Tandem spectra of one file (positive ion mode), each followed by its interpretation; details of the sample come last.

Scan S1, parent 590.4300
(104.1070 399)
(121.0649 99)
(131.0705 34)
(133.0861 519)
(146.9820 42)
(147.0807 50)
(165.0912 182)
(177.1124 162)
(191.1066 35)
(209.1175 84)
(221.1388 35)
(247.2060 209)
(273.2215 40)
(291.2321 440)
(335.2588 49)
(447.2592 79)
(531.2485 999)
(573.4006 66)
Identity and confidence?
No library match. No confident formula. By mass alone: 133.0861 C6H13O3+, 121.0649 C8H9O+, 104.1070 C5H14NO+. Possible markers: 133.0861 (polyethylene glycol unit), 104.1070 (choline). tR 6.6 min.

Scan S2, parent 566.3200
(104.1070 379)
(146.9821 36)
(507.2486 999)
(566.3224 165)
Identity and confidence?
Probably LPC 20:4, C28H50NO7P, as [M+Na]+. tR 6.7 min.
Assigned peaks: 566.3224 C28H50NNaO7P+ (precursor) | 507.2486 C25H41NaO7P+ | 104.1070 C5H14NO+

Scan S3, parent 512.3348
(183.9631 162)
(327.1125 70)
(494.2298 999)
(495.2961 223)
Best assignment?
Ion formula C24H51NO8P+; adduct and structure open. This scan alone may not settle the call. Much of the strong signal is not assigned to this ion. tR 6.7 min.

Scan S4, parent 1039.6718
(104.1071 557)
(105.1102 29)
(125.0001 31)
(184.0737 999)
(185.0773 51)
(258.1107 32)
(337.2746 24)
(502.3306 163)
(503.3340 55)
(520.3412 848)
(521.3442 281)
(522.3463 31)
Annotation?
Ion formula probably C52H101N2O14P2+. Likely class: Glycerophospholipids. tR 6.8 min.
Assigned peaks: 184.0737 C5H15NO4P+ | 104.1071 C5H14NO+

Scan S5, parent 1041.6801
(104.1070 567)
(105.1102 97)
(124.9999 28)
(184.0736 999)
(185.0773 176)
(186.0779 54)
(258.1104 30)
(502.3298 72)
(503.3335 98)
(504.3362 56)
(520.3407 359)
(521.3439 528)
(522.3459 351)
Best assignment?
Ion formula probably C52H101N2O14P2+. What was isolated is the M+2 isotope of that ion. tR 6.9 min.

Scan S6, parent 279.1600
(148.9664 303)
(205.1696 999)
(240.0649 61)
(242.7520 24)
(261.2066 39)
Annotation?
Ion formula C16H23O4+; adduct and structure open. This scan alone may not settle the call. Much of the strong signal is not assigned to this ion. tR 6.9 min.

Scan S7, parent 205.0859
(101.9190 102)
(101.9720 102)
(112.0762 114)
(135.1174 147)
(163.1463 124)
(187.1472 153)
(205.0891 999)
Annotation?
Ion formula probably C12H13O3+. This scan alone may not settle the call. tR 7.2 min.

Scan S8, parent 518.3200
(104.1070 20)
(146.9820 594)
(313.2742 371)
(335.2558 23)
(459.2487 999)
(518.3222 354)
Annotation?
A weak lead: LPC 16:0, C24H50NO7P, [M+Na]+. tR 7.2 min.
Assigned peaks: 518.3222 C24H50NNaO7P+ (precursor) | 459.2487 C21H41NaO7P+ | 313.2742 C19H37O3+ | 146.9820 C2H5NaO4P+

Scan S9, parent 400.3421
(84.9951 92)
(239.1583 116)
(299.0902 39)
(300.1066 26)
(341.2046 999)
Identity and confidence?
Ion formula C23H46NO4+; adduct and structure open. This scan alone may not settle the call. Much of the strong signal is not assigned to this ion. tR 7.3 min.

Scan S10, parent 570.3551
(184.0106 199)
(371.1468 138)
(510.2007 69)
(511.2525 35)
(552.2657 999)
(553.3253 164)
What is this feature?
Ion formula C30H53NO7P+; adduct and structure open. This scan alone may not settle the call. Much of the strong signal is not assigned to this ion. tR 7.3 min.

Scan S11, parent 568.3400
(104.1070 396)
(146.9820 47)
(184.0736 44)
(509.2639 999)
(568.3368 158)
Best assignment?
Likely formula C28H52NO7P ([M+Na]+, ion C28H52NNaO7P+). Likely class: Glycerophospholipids. tR 7.3 min.
Assigned peaks: 568.3368 C28H52NNaO7P+ (precursor) | 509.2639 C25H43NaO7P+ | 146.9820 C2H5NaO4P+ | 104.1070 C5H14NO+

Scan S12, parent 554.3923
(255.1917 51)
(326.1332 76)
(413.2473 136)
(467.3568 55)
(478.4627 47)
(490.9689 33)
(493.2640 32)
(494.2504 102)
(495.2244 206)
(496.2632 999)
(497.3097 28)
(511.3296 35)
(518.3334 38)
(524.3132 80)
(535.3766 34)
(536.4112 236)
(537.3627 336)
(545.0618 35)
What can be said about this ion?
Ion formula probably C26H57N3O7P+. This scan alone may not settle the call. Much of the strong signal is not assigned to this ion. tR 7.4 min.

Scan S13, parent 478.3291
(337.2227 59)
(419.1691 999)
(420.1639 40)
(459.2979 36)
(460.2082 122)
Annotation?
Ion formula C24H49NO6P+; adduct and structure open. This scan alone may not settle the call. Much of the strong signal is not assigned to this ion. tR 7.4 min.

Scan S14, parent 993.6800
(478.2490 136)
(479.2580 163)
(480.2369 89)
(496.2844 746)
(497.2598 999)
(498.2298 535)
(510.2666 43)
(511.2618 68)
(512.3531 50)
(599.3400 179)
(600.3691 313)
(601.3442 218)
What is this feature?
Ion formula probably C48H101N2O14P2+. What was isolated is the M+2 isotope of that ion. tR 7.5 min.

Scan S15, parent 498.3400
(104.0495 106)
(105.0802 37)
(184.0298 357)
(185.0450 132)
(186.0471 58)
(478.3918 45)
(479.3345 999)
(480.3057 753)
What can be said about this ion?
Ion formula probably C27H48NO7+. This scan alone may not settle the call. tR 7.6 min.

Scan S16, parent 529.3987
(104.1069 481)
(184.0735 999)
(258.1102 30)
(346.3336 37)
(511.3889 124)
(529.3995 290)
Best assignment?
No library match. Tentative formulas, best first: C25H58N2O7P+ 0.38. Neutral losses: H2O to 511.3889. By mass alone: 104.1069 C5H14NO+. Possible markers: 104.1069 (choline). tR 7.7 min.

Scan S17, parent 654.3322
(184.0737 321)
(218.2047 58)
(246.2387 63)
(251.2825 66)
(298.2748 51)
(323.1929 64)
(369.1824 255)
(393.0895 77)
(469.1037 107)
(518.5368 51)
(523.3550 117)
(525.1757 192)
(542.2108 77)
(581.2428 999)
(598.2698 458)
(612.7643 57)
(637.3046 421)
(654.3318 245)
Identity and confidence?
Ion formula probably C33H54NO8P2+. This scan alone may not settle the call. tR 7.8 min.
Assigned peaks: 654.3318 C33H54NO8P2+ (precursor) | 637.3046 C33H51O8P2+ | 598.2698 C29H46NO8P2+ | 581.2428 C29H43O8P2+ | 523.3550 C30H52O5P+ | 369.1824 C19H30O5P+ | 298.2748 C18H36NO2+ | 184.0737 C5H15NO4P+

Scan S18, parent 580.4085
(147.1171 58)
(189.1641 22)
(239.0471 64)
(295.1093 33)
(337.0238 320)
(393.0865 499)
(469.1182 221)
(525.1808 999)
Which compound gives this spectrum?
Ion formula probably C28H59N3O7P+. This scan alone may not settle the call. Much of the strong signal is not assigned to this ion. tR 7.8 min.

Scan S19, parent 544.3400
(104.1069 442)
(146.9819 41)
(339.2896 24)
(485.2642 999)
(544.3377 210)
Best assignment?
Ion formula probably C28H51NO7P+. tR 7.8 min.

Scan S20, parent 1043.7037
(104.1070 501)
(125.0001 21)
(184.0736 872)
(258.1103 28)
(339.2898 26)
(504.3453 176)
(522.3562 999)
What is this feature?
Ion formula C52H105N2O14P2+; adduct and structure open. Likely class: Glycerophospholipids. tR 7.8 min.
Assigned peaks: 184.0736 C5H15NO4P+ | 104.1070 C5H14NO+

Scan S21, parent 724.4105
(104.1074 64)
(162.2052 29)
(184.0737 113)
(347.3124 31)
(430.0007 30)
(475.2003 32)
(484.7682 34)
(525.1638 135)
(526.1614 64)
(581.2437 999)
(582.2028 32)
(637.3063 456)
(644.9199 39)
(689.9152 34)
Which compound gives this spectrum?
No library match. Tentative formulas, best first: C34H62NO15+ 0.39; C47H54N3O4+ 0.08. By mass alone: 104.1074 C5H14NO+. tR 7.9 min.

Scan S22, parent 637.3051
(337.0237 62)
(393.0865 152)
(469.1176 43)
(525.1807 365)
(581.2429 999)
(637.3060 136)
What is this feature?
Ion formula probably C33H51O8P2+. This ion alone may not settle the call. tR 7.9 min.
Assigned peaks: 637.3060 C33H51O8P2+ (precursor) | 581.2429 C29H43O8P2+ | 525.1807 C25H35O8P2+ | 469.1176 C21H27O8P2+ | 393.0865 C15H23O8P2+ | 337.0237 C11H15O8P2+

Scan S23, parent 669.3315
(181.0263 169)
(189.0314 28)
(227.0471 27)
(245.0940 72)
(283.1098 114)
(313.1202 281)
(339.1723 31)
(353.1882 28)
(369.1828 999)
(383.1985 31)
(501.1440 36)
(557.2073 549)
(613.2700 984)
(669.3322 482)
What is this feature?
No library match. Tentative formulas, best first: C41H46N2NaO5+ 0.11. Neutral losses: C4H8 to 613.2700. tR 8.2 min.

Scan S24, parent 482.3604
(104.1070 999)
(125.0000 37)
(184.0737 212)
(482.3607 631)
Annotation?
Probably LPC O-16:0, C24H52NO6P, as [M+H]+. tR 8.3 min.
Assigned peaks: 482.3607 C24H53NO6P+ (precursor) | 184.0737 C5H15NO4P+ | 104.1070 C5H14NO+

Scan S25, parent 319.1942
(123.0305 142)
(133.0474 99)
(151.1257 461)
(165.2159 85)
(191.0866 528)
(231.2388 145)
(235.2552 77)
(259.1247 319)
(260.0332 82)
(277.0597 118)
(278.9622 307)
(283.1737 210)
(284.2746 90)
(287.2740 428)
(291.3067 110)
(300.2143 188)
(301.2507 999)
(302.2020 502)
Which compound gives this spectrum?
Ion formula probably C15H28NO6+. What was isolated is the M+1 isotope of that ion. tR 8.3 min.

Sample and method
Acquired on: LTQ Velos ETD
This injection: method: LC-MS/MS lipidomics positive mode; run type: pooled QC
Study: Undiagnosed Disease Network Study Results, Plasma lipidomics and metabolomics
